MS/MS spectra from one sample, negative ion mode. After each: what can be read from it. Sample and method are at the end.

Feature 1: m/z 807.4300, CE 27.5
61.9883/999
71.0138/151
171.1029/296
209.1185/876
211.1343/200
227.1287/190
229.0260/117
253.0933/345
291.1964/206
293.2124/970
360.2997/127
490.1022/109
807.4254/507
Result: Fragments with one fitting formula: 171.1029 C9H15O3-, 71.0138 C3H3O2-.

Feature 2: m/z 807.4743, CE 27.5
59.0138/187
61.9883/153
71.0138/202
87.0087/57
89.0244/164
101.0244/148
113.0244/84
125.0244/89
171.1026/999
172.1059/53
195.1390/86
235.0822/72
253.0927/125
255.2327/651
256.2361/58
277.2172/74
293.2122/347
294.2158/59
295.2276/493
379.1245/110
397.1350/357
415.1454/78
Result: Best ion formula, uncertain: C40H71O16-. Estimated probability 0.77.
Peak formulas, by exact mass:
  415.1454 = C15H27O13-
  397.1350 = C15H25O12-
  379.1245 = C15H23O11-
  295.2276 = C18H31O3-
  293.2122 = C18H29O3-
  277.2172 = C18H29O2-
  255.2327 = C16H31O2-
  253.0927 = C9H17O8-
  235.0822 = C9H15O7-
  195.1390 = C12H19O2-
  171.1026 = C9H15O3-
  125.0244 = C6H5O3-
  113.0244 = C5H5O3-
  101.0244 = C4H5O3-
  89.0244 = C3H5O3-
  87.0087 = C3H3O3-
  71.0138 = C3H3O2-
  59.0138 = C2H3O2-

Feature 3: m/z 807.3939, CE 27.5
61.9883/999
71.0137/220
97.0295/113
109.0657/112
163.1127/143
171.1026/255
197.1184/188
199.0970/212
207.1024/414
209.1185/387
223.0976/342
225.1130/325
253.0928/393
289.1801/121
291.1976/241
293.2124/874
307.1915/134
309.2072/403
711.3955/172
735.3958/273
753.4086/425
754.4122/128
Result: Fragments with one fitting formula: 171.1026 C9H15O3-, 163.1127 C11H15O-, 109.0657 C7H9O-, 97.0295 C5H5O2-, 71.0137 C3H3O2-.

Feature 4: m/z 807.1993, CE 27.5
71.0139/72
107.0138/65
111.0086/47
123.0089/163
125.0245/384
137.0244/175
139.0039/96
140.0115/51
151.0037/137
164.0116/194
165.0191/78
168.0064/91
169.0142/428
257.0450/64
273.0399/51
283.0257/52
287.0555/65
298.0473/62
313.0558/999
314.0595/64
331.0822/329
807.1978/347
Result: Best ion formula, uncertain: C36H39O21-. Estimated probability 0.58.
Peak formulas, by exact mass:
  807.1978 = C36H39O21- precursor
  331.0822 = C17H15O7-
  273.0399 = C14H9O6-
  257.0450 = C14H9O5-
  169.0142 = C7H5O5-
  165.0191 = C8H5O4-
  137.0244 = C7H5O3-
  125.0245 = C6H5O3-
  111.0086 = C5H3O3-
  71.0139 = C3H3O2-

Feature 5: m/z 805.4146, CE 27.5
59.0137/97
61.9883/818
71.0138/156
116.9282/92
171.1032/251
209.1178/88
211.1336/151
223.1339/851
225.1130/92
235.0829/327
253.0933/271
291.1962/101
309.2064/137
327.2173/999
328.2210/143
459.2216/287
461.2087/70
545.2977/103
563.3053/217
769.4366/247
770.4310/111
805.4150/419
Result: Fragments with one fitting formula: 171.1032 C9H15O3-, 71.0138 C3H3O2-, 59.0137 C2H3O2-.

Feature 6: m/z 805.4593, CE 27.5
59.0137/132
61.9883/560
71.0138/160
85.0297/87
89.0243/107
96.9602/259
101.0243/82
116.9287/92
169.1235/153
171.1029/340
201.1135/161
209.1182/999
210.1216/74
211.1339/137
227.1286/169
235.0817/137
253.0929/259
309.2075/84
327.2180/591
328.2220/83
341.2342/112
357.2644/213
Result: Best ion formula, uncertain: C40H69O16-. Estimated probability 0.63.
Peak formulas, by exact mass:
  357.2644 = C20H37O5-
  341.2342 = C19H33O5-
  327.2180 = C18H31O5-
  309.2075 = C18H29O4-
  253.0929 = C9H17O8-
  235.0817 = C9H15O7-
  227.1286 = C12H19O4-
  211.1339 = C12H19O3-
  209.1182 = C12H17O3-
  201.1135 = C10H17O4-
  171.1029 = C9H15O3-
  169.1235 = C10H17O2-
  101.0243 = C4H5O3-
  89.0243 = C3H5O3-
  85.0297 = C4H5O2-
  71.0138 = C3H3O2-
  59.0137 = C2H3O2-

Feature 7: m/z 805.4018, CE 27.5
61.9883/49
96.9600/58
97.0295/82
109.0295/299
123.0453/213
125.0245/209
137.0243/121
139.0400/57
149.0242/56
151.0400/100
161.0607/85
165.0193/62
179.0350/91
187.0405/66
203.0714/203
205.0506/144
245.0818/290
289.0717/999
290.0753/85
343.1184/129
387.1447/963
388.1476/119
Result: Fragments with one fitting formula: 149.0242 C8H5O3-, 139.0400 C7H7O3-, 125.0245 C6H5O3-, 123.0453 C7H7O2-, 109.0295 C6H5O2-, 97.0295 C5H5O2-.

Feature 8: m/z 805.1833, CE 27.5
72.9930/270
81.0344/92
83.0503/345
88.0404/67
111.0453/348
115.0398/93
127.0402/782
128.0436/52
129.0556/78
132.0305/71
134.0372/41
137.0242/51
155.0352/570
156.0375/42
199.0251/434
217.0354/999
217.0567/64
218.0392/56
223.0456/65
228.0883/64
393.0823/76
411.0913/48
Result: Best ion formula, uncertain: C36H37O21-. Estimated probability 0.76.
Peak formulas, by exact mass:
  393.0823 = C18H17O10-
  223.0456 = C7H11O8-
  217.0567 = C5H13O9-
  217.0354 = C8H9O7-
  199.0251 = C8H7O6-
  155.0352 = C7H7O4-
  137.0242 = C7H5O3-
  129.0556 = C6H9O3-
  127.0402 = C6H7O3-
  115.0398 = C5H7O3-
  111.0453 = C6H7O2-
  83.0503 = C5H7O-
  81.0344 = C5H5O-
  72.9930 = C2HO3-

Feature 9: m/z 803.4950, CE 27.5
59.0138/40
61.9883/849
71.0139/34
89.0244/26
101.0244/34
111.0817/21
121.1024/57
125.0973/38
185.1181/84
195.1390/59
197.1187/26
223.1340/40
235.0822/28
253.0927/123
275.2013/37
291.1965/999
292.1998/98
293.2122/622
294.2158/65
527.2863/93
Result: Best ion formula, uncertain: C45H71O12-. Estimated probability 0.68.
Peak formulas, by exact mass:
  527.2863 = C27H43O10-
  293.2122 = C18H29O3-
  291.1965 = C18H27O3-
  253.0927 = C9H17O8-
  223.1340 = C13H19O3-
  195.1390 = C12H19O2-
  185.1181 = C10H17O3-
  121.1024 = C9H13-
  59.0138 = C2H3O2-

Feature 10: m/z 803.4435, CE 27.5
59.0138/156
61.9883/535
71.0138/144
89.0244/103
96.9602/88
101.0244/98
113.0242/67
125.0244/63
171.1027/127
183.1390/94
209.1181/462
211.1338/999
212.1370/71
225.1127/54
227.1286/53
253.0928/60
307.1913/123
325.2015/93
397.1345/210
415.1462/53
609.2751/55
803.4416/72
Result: Fragments with one fitting formula: 171.1027 C9H15O3-, 125.0244 C6H5O3-, 113.0242 C5H5O3-, 101.0244 C4H5O3-, 89.0244 C3H5O3-, 71.0138 C3H3O2-, 59.0138 C2H3O2-.

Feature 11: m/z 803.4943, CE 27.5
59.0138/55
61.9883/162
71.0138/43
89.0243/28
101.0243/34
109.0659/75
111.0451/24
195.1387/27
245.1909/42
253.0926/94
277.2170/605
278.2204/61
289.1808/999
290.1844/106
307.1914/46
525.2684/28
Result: Fragments with one fitting formula: 109.0659 C7H9O-, 59.0138 C2H3O2-.

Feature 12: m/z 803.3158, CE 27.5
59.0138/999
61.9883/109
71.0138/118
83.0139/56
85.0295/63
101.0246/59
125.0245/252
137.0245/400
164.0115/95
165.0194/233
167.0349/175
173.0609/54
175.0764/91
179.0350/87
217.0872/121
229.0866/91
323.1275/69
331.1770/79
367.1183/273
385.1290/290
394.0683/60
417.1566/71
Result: Fragments with one fitting formula: 125.0245 C6H5O3-, 101.0246 C4H5O3-, 85.0295 C4H5O2-, 83.0139 C4H3O2-, 71.0138 C3H3O2-, 59.0138 C2H3O2-.

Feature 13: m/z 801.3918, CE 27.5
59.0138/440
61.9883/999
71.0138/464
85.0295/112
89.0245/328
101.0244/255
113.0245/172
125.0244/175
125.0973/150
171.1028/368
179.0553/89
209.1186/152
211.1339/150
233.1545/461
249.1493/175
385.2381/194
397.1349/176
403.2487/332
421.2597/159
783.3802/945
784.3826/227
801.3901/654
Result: Best ion formula, uncertain: C39H61O17-. Estimated probability 0.56.
Peak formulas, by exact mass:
  801.3901 = C39H61O17- precursor
  783.3802 = C39H59O16- (H2O lost)
  421.2597 = C24H37O6-
  403.2487 = C24H35O5-
  397.1349 = C15H25O12-
  385.2381 = C24H33O4-
  249.1493 = C15H21O3-
  233.1545 = C15H21O2-
  211.1339 = C12H19O3-
  209.1186 = C12H17O3-
  171.1028 = C9H15O3-
  125.0973 = C8H13O-
  125.0244 = C6H5O3-
  113.0245 = C5H5O3-
  101.0244 = C4H5O3-
  89.0245 = C3H5O3-
  85.0295 = C4H5O2-
  71.0138 = C3H3O2-
  59.0138 = C2H3O2-

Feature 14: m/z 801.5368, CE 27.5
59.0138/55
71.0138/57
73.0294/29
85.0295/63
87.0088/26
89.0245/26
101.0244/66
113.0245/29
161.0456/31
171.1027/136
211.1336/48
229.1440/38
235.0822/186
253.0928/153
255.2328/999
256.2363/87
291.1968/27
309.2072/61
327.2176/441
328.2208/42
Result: Fragments with one fitting formula: 171.1027 C9H15O3-, 101.0244 C4H5O3-, 85.0295 C4H5O2-, 71.0138 C3H3O2-, 59.0138 C2H3O2-.

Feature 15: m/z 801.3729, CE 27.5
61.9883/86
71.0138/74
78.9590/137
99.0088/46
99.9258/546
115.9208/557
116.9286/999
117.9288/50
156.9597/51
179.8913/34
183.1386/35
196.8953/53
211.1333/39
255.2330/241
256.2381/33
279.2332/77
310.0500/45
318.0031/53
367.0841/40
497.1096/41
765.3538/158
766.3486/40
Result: Neutral losses: 2 H2O to 765.3538. Fragments with one fitting formula: 71.0138 C3H3O2-.

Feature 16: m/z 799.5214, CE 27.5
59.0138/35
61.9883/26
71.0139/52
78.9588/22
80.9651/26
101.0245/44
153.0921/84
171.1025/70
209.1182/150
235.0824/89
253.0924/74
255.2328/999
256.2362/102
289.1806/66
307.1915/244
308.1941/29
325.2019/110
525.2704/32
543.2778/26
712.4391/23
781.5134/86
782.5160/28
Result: Best ion formula, uncertain: C43H75O13-. Estimated probability 0.83.
Peak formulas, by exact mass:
  781.5134 = C43H73O12- (H2O lost)
  325.2019 = C18H29O5-
  307.1915 = C18H27O4-
  289.1806 = C18H25O3-
  255.2328 = C16H31O2-
  253.0924 = C9H17O8-
  235.0824 = C9H15O7-
  209.1182 = C12H17O3-
  171.1025 = C9H15O3-
  153.0921 = C9H13O2-
  101.0245 = C4H5O3-
  71.0139 = C3H3O2-

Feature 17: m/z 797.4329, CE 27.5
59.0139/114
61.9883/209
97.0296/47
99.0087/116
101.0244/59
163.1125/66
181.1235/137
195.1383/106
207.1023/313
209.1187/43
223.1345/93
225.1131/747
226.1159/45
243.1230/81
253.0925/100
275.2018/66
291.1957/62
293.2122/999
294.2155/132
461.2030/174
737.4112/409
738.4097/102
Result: Neutral losses: C2H4O2 to 737.4112. Fragments with one fitting formula: 101.0244 C4H5O3-, 99.0087 C4H3O3-, 59.0139 C2H3O2-.

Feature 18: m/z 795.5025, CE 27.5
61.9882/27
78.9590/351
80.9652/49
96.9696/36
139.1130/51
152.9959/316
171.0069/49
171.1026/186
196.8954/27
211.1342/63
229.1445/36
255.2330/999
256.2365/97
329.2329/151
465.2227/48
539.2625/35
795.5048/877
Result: C40H76O13P-; most likely C40H77O13P as [M-H]-. No structure assigned. Likely class: Glycerophospholipids. Estimated probability 0.98.
Peak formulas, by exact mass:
  795.5048 = C40H76O13P- precursor
  329.2329 = C18H33O5-
  255.2330 = C16H31O2-
  211.1342 = C12H19O3-
  171.1026 = C9H15O3-
  171.0069 = C3H8O6P-
  152.9959 = C3H6O5P-
  139.1130 = C9H15O-
  78.9590 = O3P-

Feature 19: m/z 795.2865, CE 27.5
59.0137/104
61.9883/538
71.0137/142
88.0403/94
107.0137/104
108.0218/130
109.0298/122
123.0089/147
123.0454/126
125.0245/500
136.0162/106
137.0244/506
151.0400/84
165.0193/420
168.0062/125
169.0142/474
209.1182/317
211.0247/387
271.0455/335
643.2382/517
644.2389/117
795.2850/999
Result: Fragments with one fitting formula: 125.0245 C6H5O3-, 123.0454 C7H7O2-, 109.0298 C6H5O2-, 88.0403 C3H6NO2-, 71.0137 C3H3O2-, 59.0137 C2H3O2-.

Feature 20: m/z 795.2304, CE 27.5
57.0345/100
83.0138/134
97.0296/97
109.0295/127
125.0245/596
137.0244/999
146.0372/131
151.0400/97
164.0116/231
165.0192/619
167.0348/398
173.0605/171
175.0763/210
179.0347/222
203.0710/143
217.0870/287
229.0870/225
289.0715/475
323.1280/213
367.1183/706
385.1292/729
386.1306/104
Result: Fragments with one fitting formula: 125.0245 C6H5O3-, 109.0295 C6H5O2-, 97.0296 C5H5O2-, 83.0138 C4H3O2-, 57.0345 C3H5O-.

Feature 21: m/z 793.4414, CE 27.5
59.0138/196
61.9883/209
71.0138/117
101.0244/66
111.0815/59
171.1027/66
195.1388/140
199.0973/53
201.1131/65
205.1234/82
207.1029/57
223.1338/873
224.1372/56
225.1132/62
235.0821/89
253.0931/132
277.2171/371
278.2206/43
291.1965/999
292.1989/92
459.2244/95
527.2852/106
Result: Fragments with one fitting formula: 171.1027 C9H15O3-, 111.0815 C7H11O-, 101.0244 C4H5O3-, 71.0138 C3H3O2-, 59.0138 C2H3O2-.

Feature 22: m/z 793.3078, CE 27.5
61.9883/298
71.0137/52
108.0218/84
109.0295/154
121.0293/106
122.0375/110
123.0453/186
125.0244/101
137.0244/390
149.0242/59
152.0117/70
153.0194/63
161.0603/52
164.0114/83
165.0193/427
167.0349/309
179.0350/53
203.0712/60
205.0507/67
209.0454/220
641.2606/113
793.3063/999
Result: Fragments with one fitting formula: 149.0242 C8H5O3-, 125.0244 C6H5O3-, 123.0453 C7H7O2-, 121.0293 C7H5O2-, 109.0295 C6H5O2-, 71.0137 C3H3O2-.

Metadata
Study organism: Saraca dives
Acquired on: Q Exactive
Project: Reference metabolome of Saraca dives, several tissues, redundant spectra removed
